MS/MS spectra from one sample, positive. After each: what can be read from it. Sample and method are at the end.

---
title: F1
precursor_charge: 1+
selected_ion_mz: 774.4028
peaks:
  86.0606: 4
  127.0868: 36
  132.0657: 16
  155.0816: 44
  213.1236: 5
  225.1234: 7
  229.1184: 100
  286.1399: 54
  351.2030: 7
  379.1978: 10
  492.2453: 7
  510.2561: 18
Low-mass fragments fit 155.0816 C7H11N2O2+, 132.0657 C5H10NO3+, 127.0868 C6H11N2O+. No confident formula. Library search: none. tR 3.1 min.

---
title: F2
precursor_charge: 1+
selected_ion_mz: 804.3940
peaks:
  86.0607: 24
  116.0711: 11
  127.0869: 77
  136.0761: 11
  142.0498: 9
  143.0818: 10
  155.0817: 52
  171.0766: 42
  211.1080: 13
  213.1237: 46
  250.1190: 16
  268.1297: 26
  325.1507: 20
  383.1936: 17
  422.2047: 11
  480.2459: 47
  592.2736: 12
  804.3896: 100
Low-mass fragments fit 171.0766 C7H11N2O3+, 155.0817 C7H11N2O2+, 143.0818 C6H11N2O2+, 142.0498 C6H8NO3+, 136.0761 C8H10NO+, 127.0869 C6H11N2O+, 116.0711 C5H10NO2+, 86.0607 C4H8NO+. No confident formula. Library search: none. tR 2.3 min.

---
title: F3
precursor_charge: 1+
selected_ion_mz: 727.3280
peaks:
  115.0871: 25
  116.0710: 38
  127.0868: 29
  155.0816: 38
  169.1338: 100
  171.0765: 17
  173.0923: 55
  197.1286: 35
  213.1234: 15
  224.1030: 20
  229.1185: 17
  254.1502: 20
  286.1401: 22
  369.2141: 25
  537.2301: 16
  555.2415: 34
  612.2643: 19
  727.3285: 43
Low-mass fragments fit 173.0923 C7H13N2O3+, 171.0765 C7H11N2O3+, 169.1338 C9H17N2O+, 155.0816 C7H11N2O2+, 127.0868 C6H11N2O+, 116.0710 C5H10NO2+, 115.0871 C5H11N2O+. No confident formula. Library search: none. tR 2.3 min.

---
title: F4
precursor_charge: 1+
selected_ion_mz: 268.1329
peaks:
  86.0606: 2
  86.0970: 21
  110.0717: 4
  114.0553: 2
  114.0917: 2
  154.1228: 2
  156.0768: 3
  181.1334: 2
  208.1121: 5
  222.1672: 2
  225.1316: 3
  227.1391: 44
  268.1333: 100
Neutral losses: C2H4O2 to 208.1121. Low-mass fragments fit 154.1228 C9H16NO+, 114.0917 C6H12NO+, 110.0717 C5H8N3+, 86.0970 C5H12N+. No confident formula. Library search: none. tR 2.4 min.

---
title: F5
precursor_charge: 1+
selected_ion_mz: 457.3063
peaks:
  84.0814: 6  # C5H10N+
  86.0970: 72  # C5H12N+
  132.1021: 7  # C6H14NO2+
  185.1649: 8  # C10H21N2O+
  198.0762: 7  # C9H12NO4+
  227.1181: 27  # C14H15N2O+
  231.1704: 100  # C11H23N2O3+
  255.1128: 35  # C15H15N2O2+
  283.1082: 8
  398.1713: 7
  440.1927: 4
Best ion formula, uncertain: C27H41N2O4+. Confidence 0.51. tR 2.8 min.

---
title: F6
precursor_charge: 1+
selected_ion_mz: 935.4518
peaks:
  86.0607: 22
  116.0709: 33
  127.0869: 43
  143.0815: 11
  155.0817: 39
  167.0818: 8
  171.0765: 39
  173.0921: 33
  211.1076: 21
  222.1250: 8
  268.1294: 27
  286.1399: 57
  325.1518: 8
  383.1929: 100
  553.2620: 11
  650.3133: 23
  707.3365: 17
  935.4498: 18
Low-mass fragments fit 173.0921 C7H13N2O3+, 171.0765 C7H11N2O3+, 167.0818 C8H11N2O2+, 155.0817 C7H11N2O2+, 143.0815 C6H11N2O2+, 127.0869 C6H11N2O+, 116.0709 C5H10NO2+, 86.0607 C4H8NO+. No confident formula. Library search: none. tR 2.6 min.

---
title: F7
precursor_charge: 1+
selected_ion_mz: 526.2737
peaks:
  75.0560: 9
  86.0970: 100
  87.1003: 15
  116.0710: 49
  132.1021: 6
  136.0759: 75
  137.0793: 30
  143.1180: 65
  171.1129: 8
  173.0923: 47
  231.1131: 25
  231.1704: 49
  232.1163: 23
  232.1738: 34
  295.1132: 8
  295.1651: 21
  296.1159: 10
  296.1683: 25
Low-mass fragments fit 173.0923 C7H13N2O3+, 171.1129 C8H15N2O2+, 143.1180 C7H15N2O+, 136.0759 C8H10NO+, 132.1021 C6H14NO2+, 116.0710 C5H10NO2+, 86.0970 C5H12N+, 75.0560 C2H7N2O+. Tentative formulas, best first: C29H40N3O4S+, score 0.33. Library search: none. tR 2.7 min.

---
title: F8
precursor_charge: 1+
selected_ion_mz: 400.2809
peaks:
  86.0970: 25  # C5H12N+
  170.1176: 100  # C9H16NO2+
  231.1703: 22  # C11H23N2O3+ (loss of C9H15NO2)
Best ion formula, uncertain: C20H38N3O5+. Confidence 0.60. tR 2.8 min.

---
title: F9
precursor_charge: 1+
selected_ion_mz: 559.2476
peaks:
  84.0815: 2  # C5H10N+
  86.0607: 3  # C4H8NO+
  86.0970: 5  # C5H12N+
  116.0710: 3  # C5H10NO2+
  120.0811: 4  # C8H10N+
  129.1028: 1  # C6H13N2O+
  132.0658: 2  # C5H10NO3+
  171.0769: 1  # C7H11N2O3+
  173.0921: 2  # C7H13N2O3+
  294.1428: 2  # C12H21N3NaO4+
  306.1063: 2  # C12H17N3NaO5+
  359.1692: 13
  387.1649: 1  # C17H24N4NaO5+ (loss of C7H12N2O3)
  391.1960: 3  # C17H28N4NaO5+ (loss of C7H8N2O3)
  405.1749: 3  # C17H26N4NaO6+ (loss of C7H10N2O2)
  416.1918: 3
  462.1962: 28  # C19H29N5NaO7+ (loss of C5H7NO)
  559.2487: 100  # C24H36N6NaO8+ (precursor)
C24H36N6NaO8+; most likely C24H36N6O8 as [M+Na]+. No structure assigned. Another ion of the same compound would help confirm this. Confidence 0.87. tR 3.0 min.

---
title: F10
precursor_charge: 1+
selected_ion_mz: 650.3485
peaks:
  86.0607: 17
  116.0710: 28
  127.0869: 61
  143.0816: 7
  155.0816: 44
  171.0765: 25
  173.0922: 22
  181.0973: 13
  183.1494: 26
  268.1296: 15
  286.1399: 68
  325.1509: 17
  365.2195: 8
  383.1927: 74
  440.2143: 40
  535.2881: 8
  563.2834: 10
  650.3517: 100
Low-mass fragments fit 173.0922 C7H13N2O3+, 171.0765 C7H11N2O3+, 155.0816 C7H11N2O2+, 143.0816 C6H11N2O2+, 127.0869 C6H11N2O+, 116.0710 C5H10NO2+, 86.0607 C4H8NO+. No confident formula. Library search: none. tR 2.5 min.

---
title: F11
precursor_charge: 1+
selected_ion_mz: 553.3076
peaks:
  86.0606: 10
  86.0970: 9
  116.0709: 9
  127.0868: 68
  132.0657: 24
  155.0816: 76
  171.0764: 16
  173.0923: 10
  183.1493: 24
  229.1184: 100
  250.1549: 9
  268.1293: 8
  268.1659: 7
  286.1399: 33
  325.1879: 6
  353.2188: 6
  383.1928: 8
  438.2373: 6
Low-mass fragments fit 173.0923 C7H13N2O3+, 171.0764 C7H11N2O3+, 155.0816 C7H11N2O2+, 132.0657 C5H10NO3+, 127.0868 C6H11N2O+, 116.0709 C5H10NO2+, 86.0970 C5H12N+, 86.0606 C4H8NO+. No confident formula. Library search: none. tR 2.4 min.

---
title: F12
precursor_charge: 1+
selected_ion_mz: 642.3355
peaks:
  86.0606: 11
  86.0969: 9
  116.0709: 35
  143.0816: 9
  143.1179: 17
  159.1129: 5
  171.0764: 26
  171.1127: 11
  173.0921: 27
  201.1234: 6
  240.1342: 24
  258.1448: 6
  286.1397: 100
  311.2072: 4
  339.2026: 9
Low-mass fragments fit 173.0921 C7H13N2O3+, 171.1127 C8H15N2O2+, 171.0764 C7H11N2O3+, 143.1179 C7H15N2O+, 143.0816 C6H11N2O2+, 116.0709 C5H10NO2+, 86.0969 C5H12N+, 86.0606 C4H8NO+. Tentative formulas, best first: C29H48N5O11+, score 0.40. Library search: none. tR 2.6 min.

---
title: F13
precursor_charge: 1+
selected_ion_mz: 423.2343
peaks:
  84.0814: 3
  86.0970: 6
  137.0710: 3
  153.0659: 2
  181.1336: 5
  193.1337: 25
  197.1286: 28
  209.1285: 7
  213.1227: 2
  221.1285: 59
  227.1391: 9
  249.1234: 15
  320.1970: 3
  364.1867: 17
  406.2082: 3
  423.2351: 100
Low-mass fragments fit 86.0970 C5H12N+, 84.0814 C5H10N+. No confident formula. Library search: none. tR 2.6 min.

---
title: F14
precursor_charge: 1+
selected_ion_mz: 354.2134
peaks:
  84.0450: 7  # C4H6NO+
  84.0814: 2  # C5H10N+
  86.0970: 7  # C5H12N+
  136.0758: 4  # C8H10NO+
  153.1023: 4  # C8H13N2O+
  154.0863: 3  # C8H12NO2+
  178.0977: 3  # C9H12N3O+ (loss of C7H16N2O3)
  181.0972: 4  # C9H13N2O2+ (loss of C7H15N3O2)
  198.1125: 2  # C10H16NO3+ (loss of C6H12N4O)
  206.0925: 3  # C10H12N3O2+ (loss of C6H16N2O2)
  225.1230: 2  # C11H17N2O3+ (loss of C5H11N3O)
  241.1302: 3  # C10H17N4O3+ (loss of C6H11NO)
  249.1600: 5  # C14H21N2O2+ (loss of C2H7N3O2)
  253.1183: 7  # C12H17N2O4+ (loss of C4H11N3)
  294.1813: 12  # C15H24N3O3+ (loss of CH4N2O)
  295.1653: 34  # C15H23N2O4+ (loss of CH5N3)
  337.1869: 4  # C16H25N4O4+ (loss of NH3)
  354.2131: 100  # C16H28N5O4+ (precursor)
C16H28N5O4+; most likely C16H27N5O4 as [M+H]+. No structure assigned. Class: Carboxylic acids and derivatives. Confidence 0.87. tR 3.0 min.

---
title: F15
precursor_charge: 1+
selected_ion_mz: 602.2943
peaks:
  86.0607: 33  # C4H8NO+
  116.0710: 16  # C5H10NO2+
  120.0811: 13  # C8H10N+
  127.0868: 90  # C6H11N2O+
  131.0817: 21  # C5H11N2O2+
  155.0816: 48  # C7H11N2O2+
  171.0765: 35  # C7H11N2O3+
  181.0972: 24  # C9H13N2O2+
  192.1133: 32  # C10H14N3O+
  220.1082: 81  # C11H14N3O2+
  229.1340: 29  # C14H17N2O+
  268.1294: 15  # C12H18N3O4+
  286.1397: 26  # C12H20N3O5+
  325.1507: 15  # C14H21N4O5+
  383.1926: 65  # C17H27N4O6+
  444.2245: 35  # C22H30N5O5+ (loss of C6H10N2O3)
  472.2195: 100  # C23H30N5O6+ (loss of C5H10N2O2)
  602.2938: 24  # C28H40N7O8+ (precursor)
C28H40N7O8+; most likely C28H39N7O8 as [M+H]+. No structure assigned. Confidence 0.76. tR 2.3 min.

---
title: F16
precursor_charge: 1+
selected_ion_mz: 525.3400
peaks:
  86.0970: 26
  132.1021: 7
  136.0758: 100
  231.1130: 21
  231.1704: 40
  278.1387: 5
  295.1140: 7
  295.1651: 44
Low-mass fragments fit 136.0758 C8H10NO+, 132.1021 C6H14NO2+, 86.0970 C5H12N+. No confident formula. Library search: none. tR 2.7 min.

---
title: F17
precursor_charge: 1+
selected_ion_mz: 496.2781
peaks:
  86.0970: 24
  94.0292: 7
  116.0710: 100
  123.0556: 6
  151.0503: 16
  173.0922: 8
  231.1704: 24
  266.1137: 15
Low-mass fragments fit 173.0922 C7H13N2O3+, 123.0556 C6H7N2O+, 116.0710 C5H10NO2+, 94.0292 C5H4NO+, 86.0970 C5H12N+. No confident formula. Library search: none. tR 2.8 min.

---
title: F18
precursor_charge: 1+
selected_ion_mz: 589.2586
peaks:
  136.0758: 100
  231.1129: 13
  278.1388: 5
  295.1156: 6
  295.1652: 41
Low-mass fragments fit 136.0758 C8H10NO+. Tentative formulas, best first: C30H41N2O8S+, score 0.33. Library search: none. tR 2.7 min.

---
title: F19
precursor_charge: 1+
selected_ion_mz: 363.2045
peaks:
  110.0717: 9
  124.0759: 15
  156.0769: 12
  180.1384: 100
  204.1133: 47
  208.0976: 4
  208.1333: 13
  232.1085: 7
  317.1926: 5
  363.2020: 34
Low-mass fragments fit 156.0769 C6H10N3O2+, 124.0759 C7H10NO+, 110.0717 C5H8N3+. No confident formula. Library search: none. tR 3.0 min.

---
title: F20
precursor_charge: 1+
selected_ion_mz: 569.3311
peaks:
  86.0970: 8  # C5H12N+
  116.0710: 35  # C5H10NO2+
  127.0868: 6  # C6H11N2O+
  155.0816: 28  # C7H11N2O2+
  173.0923: 44  # C7H13N2O3+
  229.1185: 5  # C10H17N2O4+
  270.1450: 100  # C12H20N3O4+
  569.3316: 11  # C26H45N6O8+ (precursor)
Best ion formula, uncertain: C26H45N6O8+. Class: Polypeptides. Confidence 0.86. tR 2.7 min.

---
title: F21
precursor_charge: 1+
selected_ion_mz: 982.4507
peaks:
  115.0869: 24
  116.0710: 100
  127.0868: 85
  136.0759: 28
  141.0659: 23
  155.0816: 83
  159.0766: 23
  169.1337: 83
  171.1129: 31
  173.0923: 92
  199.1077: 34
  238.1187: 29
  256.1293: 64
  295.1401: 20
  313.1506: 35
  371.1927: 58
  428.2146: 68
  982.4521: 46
Low-mass fragments fit 173.0923 C7H13N2O3+, 171.1129 C8H15N2O2+, 169.1337 C9H17N2O+, 159.0766 C6H11N2O3+, 155.0816 C7H11N2O2+, 141.0659 C6H9N2O2+, 136.0759 C8H10NO+, 127.0868 C6H11N2O+, 116.0710 C5H10NO2+, 115.0869 C5H11N2O+. No confident formula. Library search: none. tR 2.7 min.

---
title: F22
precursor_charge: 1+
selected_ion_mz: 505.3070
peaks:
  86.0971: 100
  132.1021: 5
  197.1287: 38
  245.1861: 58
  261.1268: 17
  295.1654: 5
Tentative formulas, best first: C31H41N2O4+, score 0.52. The first would be C31H40N2O4 as [M+H]+. Under C31H41N2O4+: assigned ions: 295.1654 C15H23N2O4+, 261.1268 C19H17O+, 245.1861 C12H25N2O3+, 197.1287 C10H17N2O2+, 132.1021 C6H14NO2+, 86.0971 C5H12N+. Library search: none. tR 2.3 min.

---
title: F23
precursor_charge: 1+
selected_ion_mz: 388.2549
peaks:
  84.0814: 6
  86.0970: 4
  89.0603: 100  # C4H9O2+ (piece *CCOCCO)
  133.0860: 69  # C6H13O3+ (piece *CCOCCOCCO)
  177.1123: 22  # C8H17O4+ (piece *CCOCCOCCOCCO)
  371.2277: 27  # C16H35O9+ (loss of NH3)
Likely Octaethylene glycol, OCCOCCOCCOCCOCCOCCOCCOCCO (C16H34O9, [M+NH4]+). Confidence 0.90. tR 3.0 min.
Structure candidates for C16H34O9 [M+NH4]+, most likely first: Octaethylene glycol, OCCOCCOCCOCCOCCOCCOCCOCCO: 90% | something else: 10%

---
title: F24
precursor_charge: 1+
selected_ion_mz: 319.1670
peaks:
  84.0814: 56  # C5H10N+
  85.0654: 9  # C5H9O+
  86.0970: 10  # C5H12N+
  136.0759: 11  # C8H10NO+ (loss of C9H13NO3)
  137.0793: 8
  154.0862: 6  # C8H12NO2+ (loss of C9H11NO2)
  154.0978: 9
  155.0816: 18  # C7H11N2O2+ (loss of C10H12O2)
  159.1128: 7  # C7H15N2O2+ (loss of C10H8O2)
  160.1163: 7
  190.0864: 27  # C11H12NO2+ (loss of C6H11NO2)
  235.1192: 15
  256.1331: 33  # C16H18NO2+ (loss of CH5NO2)
  273.1962: 9
  278.1582: 17
  301.1548: 27  # C17H21N2O3+ (loss of H2O)
  302.1386: 13  # C17H20NO4+ (loss of NH3)
  319.1660: 100  # C17H23N2O4+ (precursor)
C17H23N2O4+; most likely C17H22N2O4 as [M+H]+. No structure assigned. Confidence 0.72. tR 3.1 min.

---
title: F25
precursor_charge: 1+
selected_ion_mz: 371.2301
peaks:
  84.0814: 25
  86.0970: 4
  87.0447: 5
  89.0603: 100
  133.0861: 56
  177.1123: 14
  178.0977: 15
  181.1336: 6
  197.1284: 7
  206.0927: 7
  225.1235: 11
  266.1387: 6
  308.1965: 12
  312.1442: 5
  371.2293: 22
Low-mass fragments fit 133.0861 C6H13O3+, 89.0603 C4H9O2+, 84.0814 C5H10N+. No confident formula. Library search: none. tR 2.9 min.

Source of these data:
Sample origin: Alteromonas
MS platform: Q Exactive
Run details: genotype: wild type; medium: iron-supplemented medium; extract: PPL SPE, not acidified; method: native ESI with post-column iron addition
Title: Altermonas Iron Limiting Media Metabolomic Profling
